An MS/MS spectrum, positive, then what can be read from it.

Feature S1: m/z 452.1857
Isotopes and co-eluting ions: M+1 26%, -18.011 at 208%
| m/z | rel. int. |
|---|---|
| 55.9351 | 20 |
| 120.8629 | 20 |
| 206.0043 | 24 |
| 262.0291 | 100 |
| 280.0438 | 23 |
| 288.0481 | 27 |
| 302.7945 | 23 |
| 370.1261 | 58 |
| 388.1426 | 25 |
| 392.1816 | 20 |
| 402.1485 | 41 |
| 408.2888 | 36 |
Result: Reads as iron adduct ion (FeC17H37N4O4Cl+). This scan alone may not settle the call. Observed at 13.0 min. CE 32.

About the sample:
Sample origin: Homo sapiens
Instrument: Thermo Q Exactive HF-X Orbitrap
Preparation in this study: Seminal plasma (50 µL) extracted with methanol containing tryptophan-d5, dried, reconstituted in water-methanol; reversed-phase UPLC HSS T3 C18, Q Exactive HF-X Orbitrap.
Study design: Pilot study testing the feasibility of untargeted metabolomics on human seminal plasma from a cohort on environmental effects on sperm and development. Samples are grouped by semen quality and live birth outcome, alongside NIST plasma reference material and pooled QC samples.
Material: seminal plasma
Birth outcome: Not-live birth
Clinical group: low semen quality
Study: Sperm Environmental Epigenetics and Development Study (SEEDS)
